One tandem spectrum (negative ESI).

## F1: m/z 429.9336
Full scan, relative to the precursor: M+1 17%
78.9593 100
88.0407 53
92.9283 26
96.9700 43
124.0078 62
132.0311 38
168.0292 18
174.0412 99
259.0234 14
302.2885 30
No confident match or formula. tR 71 s. Collision energy 40.

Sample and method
Species: Mus musculus
Acquired on: Thermo Q Exactive HF hybrid Orbitrap
Genotype: FMR1 knockout
Material: anterior cingulate cortex
This injection: chromatography: Reversed phase; Thermo Hypersil GOLD aQ (100 x 2.1mm,1.9um); treatment: KO; sample source: Anterior Cingulate Cortex
Project: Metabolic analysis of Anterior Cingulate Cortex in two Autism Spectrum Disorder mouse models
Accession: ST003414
